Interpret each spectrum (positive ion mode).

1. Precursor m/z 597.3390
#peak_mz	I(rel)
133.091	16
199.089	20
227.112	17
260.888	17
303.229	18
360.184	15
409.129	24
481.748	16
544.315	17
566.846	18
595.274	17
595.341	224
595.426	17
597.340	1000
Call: Composition C30H54KO9+; not identified further. Another ion of the same compound would help confirm this. Observed at 799 s.

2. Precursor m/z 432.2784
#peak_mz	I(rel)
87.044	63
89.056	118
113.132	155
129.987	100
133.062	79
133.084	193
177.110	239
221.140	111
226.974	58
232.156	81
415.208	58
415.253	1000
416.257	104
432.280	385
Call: Neutral losses: NH3 to 415.253. Fragments with one fitting formula: 113.132 C8H17+, 87.044 C4H7O2+. Observed at 821 s.

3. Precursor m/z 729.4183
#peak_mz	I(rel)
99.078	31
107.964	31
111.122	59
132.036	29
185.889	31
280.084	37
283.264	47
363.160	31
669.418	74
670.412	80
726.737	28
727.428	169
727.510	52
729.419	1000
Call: Composition C36H66KO12+; not identified further. Another ion of the same compound would help confirm this. Observed at 796 s.

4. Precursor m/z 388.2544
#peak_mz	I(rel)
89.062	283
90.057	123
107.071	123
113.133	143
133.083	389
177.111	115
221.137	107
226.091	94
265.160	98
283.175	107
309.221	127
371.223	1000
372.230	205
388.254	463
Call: Likely Octaethylene glycol, OCCOCCOCCOCCOCCOCCOCCOCCO (C16H34O9, [M+NH4]+). Observed at 792 s.
Peak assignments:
  m/z 107.071 C4H11O3+
  m/z 113.133 C8H17+
  m/z 283.175 C12H27O7+
  m/z 371.223 C16H35O9+ loss of NH3
  m/z 388.254 C16H38NO9+ precursor
Possible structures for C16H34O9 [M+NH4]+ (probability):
  Octaethylene glycol, OCCOCCOCCOCCOCCOCCOCCOCCO (0.84)
  none of these (0.16)

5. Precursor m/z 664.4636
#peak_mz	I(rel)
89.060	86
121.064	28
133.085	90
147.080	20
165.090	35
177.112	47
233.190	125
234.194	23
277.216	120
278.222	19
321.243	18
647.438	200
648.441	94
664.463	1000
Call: Tentatively Oxtoxynol-10, CC(C)(C)CC(C)(C)c1ccc(OCCOCCOCCOCCOCCOCCOCCOCCOCCOCCO)cc1 (C34H62O11, [M+NH4]+). Observed at 815 s.
Peak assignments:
  m/z 89.060 C4H9O2+
  m/z 147.080 C10H11O+
  m/z 277.216 C18H29O2+
  m/z 321.243 C20H33O3+
  m/z 647.438 C34H63O11+ loss of NH3
  m/z 664.463 C34H66NO11+ precursor
Possible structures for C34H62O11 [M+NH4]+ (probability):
  Oxtoxynol-10, CC(C)(C)CC(C)(C)c1ccc(OCCOCCOCCOCCOCCOCCOCCOCCOCCOCCO)cc1 (0.60)
  CCCCCCCCc1ccc(OCCOCCOCCOCCOCCOCCOCCOCCOCCOCCO)cc1 (0.10)
  CCCCCC(C)(C)c1ccc(OCCOCCOCCOCCOCCOCCOCCOCCOCCOCCO)cc1 (0.04)
  none of these (0.26)

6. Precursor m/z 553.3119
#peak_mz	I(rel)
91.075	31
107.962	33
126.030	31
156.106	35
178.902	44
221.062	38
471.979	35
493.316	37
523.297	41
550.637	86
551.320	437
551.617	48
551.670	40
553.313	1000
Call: Composition C28H50KO8+; not identified further. Another ion of the same compound would help confirm this. Observed at 813 s.

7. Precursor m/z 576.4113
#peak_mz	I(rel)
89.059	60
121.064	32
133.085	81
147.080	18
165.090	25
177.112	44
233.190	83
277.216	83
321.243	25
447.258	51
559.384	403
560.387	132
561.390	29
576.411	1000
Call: Likely Anapoe-X-114, CC(C)(C)CC(C)(C)c1ccc(OCCOCCOCCOCCOCCOCCOCCOCCO)cc1 (C30H54O9, [M+NH4]+). Observed at 814 s.
Peak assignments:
  m/z 89.059 C4H9O2+
  m/z 147.080 C10H11O+
  m/z 277.216 C18H29O2+
  m/z 447.258 C22H39O9+
  m/z 559.384 C30H55O9+ loss of NH3
  m/z 576.411 C30H58NO9+ precursor
Possible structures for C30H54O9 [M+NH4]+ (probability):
  Anapoe-X-114, CC(C)(C)CC(C)(C)c1ccc(OCCOCCOCCOCCOCCOCCOCCOCCO)cc1 (0.75)
  CCCCCCCCc1ccc(OCCOCCOCCOCCOCCOCCOCCOCCO)cc1 (0.04)
  none of these (0.21)

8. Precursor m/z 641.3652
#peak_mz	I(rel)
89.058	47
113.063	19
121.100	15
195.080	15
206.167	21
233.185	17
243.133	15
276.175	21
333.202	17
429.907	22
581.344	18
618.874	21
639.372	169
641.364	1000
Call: Composition C32H58KO10+; not identified further. Another ion of the same compound would help confirm this. Observed at 796 s.

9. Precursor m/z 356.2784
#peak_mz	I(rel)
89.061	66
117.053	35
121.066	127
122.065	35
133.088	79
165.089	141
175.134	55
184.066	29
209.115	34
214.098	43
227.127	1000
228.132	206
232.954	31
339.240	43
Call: Tentatively CC(C)(C)CC(C)(C)c1ccc(OCCOCCOCCO)cc1 or a related isomer (C20H34O4, [M+NH4]+). Observed at 805 s.
Peak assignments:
  m/z 175.134 C9H19O3+
  m/z 227.127 C12H19O4+
Possible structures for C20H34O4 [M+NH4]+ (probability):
  CC(C)(C)CC(C)(C)c1ccc(OCCOCCOCCO)cc1 (0.36)
  CCCCCC(C)(C)c1ccc(OCCOCCOCCO)cc1 (0.06)
  none of these (0.58)

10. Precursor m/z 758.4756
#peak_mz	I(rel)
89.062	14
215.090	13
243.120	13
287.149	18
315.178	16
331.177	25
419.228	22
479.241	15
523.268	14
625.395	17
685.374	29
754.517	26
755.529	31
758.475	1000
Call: Composition C32H72NO18+; not identified further. Another ion of the same compound would help confirm this. Observed at 812 s.

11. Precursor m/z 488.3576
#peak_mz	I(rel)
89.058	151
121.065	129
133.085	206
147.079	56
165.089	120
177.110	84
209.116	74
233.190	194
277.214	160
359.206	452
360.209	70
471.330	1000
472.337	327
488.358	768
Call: Likely CC(C)(C)CC(C)(C)c1ccc(OCCOCCOCCOCCOCCOCCO)cc1 (C26H46O7, [M+NH4]+). Observed at 822 s.
Peak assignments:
  m/z 147.079 C10H11O+
  m/z 209.116 C12H17O3+
  m/z 359.206 C18H31O7+
  m/z 471.330 C26H47O7+ loss of NH3
  m/z 488.358 C26H50NO7+ precursor
Possible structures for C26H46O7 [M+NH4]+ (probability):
  CC(C)(C)CC(C)(C)c1ccc(OCCOCCOCCOCCOCCOCCO)cc1 (0.76)
  none of these (0.24)

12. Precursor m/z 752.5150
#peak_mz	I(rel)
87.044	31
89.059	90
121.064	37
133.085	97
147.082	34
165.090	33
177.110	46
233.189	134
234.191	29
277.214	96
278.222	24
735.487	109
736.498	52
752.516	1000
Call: Tentatively CC(C)(C)CC(C)(C)c1ccc(OCCOCCOCCOCCOCCOCCOCCOCCOCCOCCOCCOCCO)cc1 or a related isomer (C38H70O13, [M+NH4]+). Observed at 817 s.
Peak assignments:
  m/z 87.044 C4H7O2+
  m/z 89.059 C4H9O2+
  m/z 277.214 C18H29O2+
  m/z 735.487 C38H71O13+ loss of NH3
  m/z 752.516 C38H74NO13+ precursor
Possible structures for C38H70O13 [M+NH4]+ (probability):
  CC(C)(C)CC(C)(C)c1ccc(OCCOCCOCCOCCOCCOCCOCCOCCOCCOCCOCCOCCO)cc1 (0.47)
  CCCCCCCCc1ccc(OCCOCCOCCOCCOCCOCCOCCOCCOCCOCCOCCOCCO)cc1 (0.12)
  none of these (0.41)

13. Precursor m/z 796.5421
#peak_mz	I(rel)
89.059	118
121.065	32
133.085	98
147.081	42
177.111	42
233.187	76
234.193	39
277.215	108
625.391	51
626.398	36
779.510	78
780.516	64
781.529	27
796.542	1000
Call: Tentative composition C40H78NO14+. Observed at 825 s.
Peak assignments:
  m/z 89.059 C4H9O2+
  m/z 147.081 C10H11O+
  m/z 277.215 C18H29O2+
  m/z 779.510 C40H75O14+ loss of NH3
  m/z 796.542 C40H78NO14+ precursor
Possible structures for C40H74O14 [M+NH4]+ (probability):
  CCCCCCCCc1ccc(OCCOCCOCCOCCOCCOCCOCCOCCOCCOCCOCCOCCOCCO)cc1 (0.08)
  Triton X-100.13, CC(C)(C)CC(C)(C)c1ccc(OCCOCCOCCOCCOCCOCCOCCOCCOCCOCCOCCOCCOCCO)cc1 (0.06)
  none of these (0.86)

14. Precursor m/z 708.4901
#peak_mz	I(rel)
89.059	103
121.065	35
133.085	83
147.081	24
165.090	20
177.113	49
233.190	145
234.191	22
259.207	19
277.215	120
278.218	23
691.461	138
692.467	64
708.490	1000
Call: Tentatively Octoxynol-11, CC(C)(C)CC(C)(C)c1ccc(OCCOCCOCCOCCOCCOCCOCCOCCOCCOCCOCCO)cc1 (C36H66O12, [M+NH4]+). Observed at 819 s.
Peak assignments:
  m/z 89.059 C4H9O2+
  m/z 147.081 C10H11O+
  m/z 277.215 C18H29O2+
  m/z 691.461 C36H67O12+ loss of NH3
  m/z 708.490 C36H70NO12+ precursor
Possible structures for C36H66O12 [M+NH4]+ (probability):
  Octoxynol-11, CC(C)(C)CC(C)(C)c1ccc(OCCOCCOCCOCCOCCOCCOCCOCCOCCOCCOCCO)cc1 (0.52)
  CCCCCCCCc1ccc(OCCOCCOCCOCCOCCOCCOCCOCCOCCOCCOCCO)cc1 (0.11)
  none of these (0.37)

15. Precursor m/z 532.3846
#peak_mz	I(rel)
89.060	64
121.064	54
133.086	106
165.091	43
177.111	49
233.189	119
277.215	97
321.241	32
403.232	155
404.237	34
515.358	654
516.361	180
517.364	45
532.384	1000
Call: Likely CC(C)(C)CC(C)(C)c1ccc(OCCOCCOCCOCCOCCOCCOCCO)cc1 (C28H50O8, [M+NH4]+). Observed at 820 s.
Peak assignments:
  m/z 277.215 C18H29O2+
  m/z 403.232 C20H35O8+
  m/z 515.358 C28H51O8+ loss of NH3
  m/z 532.384 C28H54NO8+ precursor
Possible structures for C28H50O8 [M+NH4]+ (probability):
  CC(C)(C)CC(C)(C)c1ccc(OCCOCCOCCOCCOCCOCCOCCO)cc1 (0.76)
  CCCCCC(C)(C)c1ccc(OCCOCCOCCOCCOCCOCCOCCO)cc1 (0.04)
  none of these (0.20)

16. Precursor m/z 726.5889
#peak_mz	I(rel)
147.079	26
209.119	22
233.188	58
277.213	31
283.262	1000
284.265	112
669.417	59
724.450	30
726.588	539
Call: [M+NH4]+ of C42H76O8; probably CCCCCCCCCCCCCCCC(=O)OCCOCCOCCOCCOCCOCCOc1ccc(CCCCCCCC)cc1 or a near isomer. This scan alone may not settle the call. Observed at 822 s.
Peak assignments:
  m/z 283.262 C18H35O2+
  m/z 726.588 C42H80NO8+ precursor
Possible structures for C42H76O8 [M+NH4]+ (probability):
  CCCCCCCCCCCCCCCC(=O)OCCOCCOCCOCCOCCOCCOc1ccc(CCCCCCCC)cc1 (0.74)
  none of these (0.26)

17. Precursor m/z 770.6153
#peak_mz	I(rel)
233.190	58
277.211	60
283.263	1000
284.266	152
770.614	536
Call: Tentatively CCCCCCCCCCCCCCCC(=O)OCCOCCOCCOCCOCCOCCOCCOc1ccc(CCCCCCCC)cc1 or a related isomer (C44H80O9, [M+NH4]+). Observed at 818 s.
Peak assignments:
  m/z 283.263 C18H35O2+
  m/z 770.614 C44H84NO9+ precursor
Possible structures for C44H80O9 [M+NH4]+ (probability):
  CCCCCCCCCCCCCCCC(=O)OCCOCCOCCOCCOCCOCCOCCOc1ccc(CCCCCCCC)cc1 (0.42)
  CCCCCCCCCCCCCCCC(=O)OCCOCCOCCOCCOCCOCCOCCOc1ccc(C(C)(C)CC(C)(C)C)cc1 (in silico) (0.03)
  none of these (0.55)

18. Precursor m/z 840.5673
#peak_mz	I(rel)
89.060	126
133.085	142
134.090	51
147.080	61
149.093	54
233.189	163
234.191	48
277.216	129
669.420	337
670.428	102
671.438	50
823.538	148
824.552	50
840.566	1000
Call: Composition C42H82NO15+; not identified further. This scan alone may not settle the call. Observed at 793 s.
Peak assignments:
  m/z 89.060 C4H9O2+
  m/z 147.080 C10H11O+
  m/z 277.216 C18H29O2+
  m/z 670.428 C32H64NO13+
  m/z 823.538 C42H79O15+ loss of NH3
  m/z 840.566 C42H82NO15+ precursor

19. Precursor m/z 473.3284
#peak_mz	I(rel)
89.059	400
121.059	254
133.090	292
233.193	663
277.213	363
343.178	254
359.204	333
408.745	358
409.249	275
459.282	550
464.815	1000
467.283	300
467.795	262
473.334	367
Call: Tentative composition C26H47O7+. What was isolated is the M+2 isotope of that ion. Observed at 790 s.

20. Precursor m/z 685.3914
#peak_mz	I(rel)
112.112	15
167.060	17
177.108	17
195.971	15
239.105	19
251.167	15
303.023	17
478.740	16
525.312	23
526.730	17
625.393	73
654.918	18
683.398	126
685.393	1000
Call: Composition C34H62KO11+; not identified further. Another ion of the same compound would help confirm this. Observed at 812 s.

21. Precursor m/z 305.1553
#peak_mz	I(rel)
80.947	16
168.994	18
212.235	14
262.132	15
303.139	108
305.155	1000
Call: Tentative formulas, best first: C21H21O2+ 0.18. Observed at 802 s.

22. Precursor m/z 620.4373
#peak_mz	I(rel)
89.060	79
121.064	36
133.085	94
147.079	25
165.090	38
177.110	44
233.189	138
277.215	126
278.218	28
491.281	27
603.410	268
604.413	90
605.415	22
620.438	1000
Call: Tentatively Igepal CA, CC(C)(C)CC(C)(C)c1ccc(OCCOCCOCCOCCOCCOCCOCCOCCOCCO)cc1 (C32H58O10, [M+NH4]+). Likely class: Benzene and substituted derivatives. Observed at 812 s.
Peak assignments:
  m/z 89.060 C4H9O2+
  m/z 147.079 C10H11O+
  m/z 277.215 C18H29O2+
  m/z 491.281 C24H43O10+
  m/z 603.410 C32H59O10+ loss of NH3
  m/z 620.438 C32H62NO10+ precursor
Possible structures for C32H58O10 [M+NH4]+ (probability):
  Igepal CA, CC(C)(C)CC(C)(C)c1ccc(OCCOCCOCCOCCOCCOCCOCCOCCOCCO)cc1 (0.60)
  CCCCCCCCc1ccc(OCCOCCOCCOCCOCCOCCOCCOCCOCCO)cc1 (0.13)
  none of these (0.27)

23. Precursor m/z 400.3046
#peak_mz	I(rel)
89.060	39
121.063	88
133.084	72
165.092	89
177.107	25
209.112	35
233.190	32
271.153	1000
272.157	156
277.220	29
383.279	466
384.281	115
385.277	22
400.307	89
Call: Tentatively Triton X-45(n=4), CC(C)(C)CC(C)(C)c1ccc(OCCOCCOCCOCCO)cc1 (C22H38O5, [M+NH4]+). Likely class: Benzene and substituted derivatives. Observed at 796 s.
Peak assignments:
  m/z 271.153 C14H23O5+
  m/z 383.279 C22H39O5+ loss of NH3
  m/z 400.307 C22H42NO5+ precursor
Possible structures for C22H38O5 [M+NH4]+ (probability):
  Triton X-45(n=4), CC(C)(C)CC(C)(C)c1ccc(OCCOCCOCCOCCO)cc1 (0.68)
  CCCCCC(C)(C)c1ccc(OCCOCCOCCOCCO)cc1 (0.03)
  none of these (0.29)

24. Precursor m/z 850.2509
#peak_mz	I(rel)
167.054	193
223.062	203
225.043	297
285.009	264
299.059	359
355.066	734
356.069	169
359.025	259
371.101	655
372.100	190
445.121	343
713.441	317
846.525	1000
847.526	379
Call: Reads as siloxane background ion. This scan alone may not settle the call. Observed at 802 s.

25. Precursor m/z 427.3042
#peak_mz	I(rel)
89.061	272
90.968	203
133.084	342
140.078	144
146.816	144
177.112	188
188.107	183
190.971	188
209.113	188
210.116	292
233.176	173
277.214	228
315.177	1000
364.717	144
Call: Tentative composition C24H43O6+. Another ion of the same compound would help confirm this. Some main peaks are unassigned, so the spectrum may be mixed. Observed at 798 s.

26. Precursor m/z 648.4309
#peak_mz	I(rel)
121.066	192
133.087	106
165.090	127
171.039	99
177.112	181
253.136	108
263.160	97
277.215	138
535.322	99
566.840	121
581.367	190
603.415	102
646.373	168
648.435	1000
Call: Tentative composition C33H62NO11+. This spectrum alone may not be enough to confirm it. Observed at 796 s.
Peak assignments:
  m/z 277.215 C18H29O2+
  m/z 535.322 C30H47O8+
  m/z 581.367 C32H53O9+ loss of CH9NO2
  m/z 648.435 C33H62NO11+ precursor

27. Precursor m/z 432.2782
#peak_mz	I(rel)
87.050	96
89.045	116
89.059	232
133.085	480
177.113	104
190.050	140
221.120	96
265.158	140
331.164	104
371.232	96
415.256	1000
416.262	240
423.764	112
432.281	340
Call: Likely Nonaethylene glycol, OCCOCCOCCOCCOCCOCCOCCOCCOCCO (C18H38O10, [M+NH4]+). This scan alone may not settle the call. Observed at 795 s.
Peak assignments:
  m/z 89.059 C4H9O2+
  m/z 415.256 C18H39O10+ loss of NH3
  m/z 432.281 C18H42NO10+ precursor
Possible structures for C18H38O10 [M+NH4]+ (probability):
  Nonaethylene glycol, OCCOCCOCCOCCOCCOCCOCCOCCOCCO (0.80)
  none of these (0.20)

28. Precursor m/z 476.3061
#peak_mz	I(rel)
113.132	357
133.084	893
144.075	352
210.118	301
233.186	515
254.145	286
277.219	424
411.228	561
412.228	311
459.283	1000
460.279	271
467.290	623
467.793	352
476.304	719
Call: Tentative composition C20H46NO11+. This scan alone may not settle the call. Some main peaks are unassigned, so the spectrum may be mixed. Observed at 807 s.

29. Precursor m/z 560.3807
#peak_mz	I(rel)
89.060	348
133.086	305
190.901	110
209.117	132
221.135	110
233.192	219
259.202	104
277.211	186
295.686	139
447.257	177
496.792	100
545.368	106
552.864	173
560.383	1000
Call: Tentative composition C29H54NO9+. This spectrum alone may not be enough to confirm it. Observed at 798 s.

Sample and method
Mass spectrometer: maXis 4G
Run type: blank
Title: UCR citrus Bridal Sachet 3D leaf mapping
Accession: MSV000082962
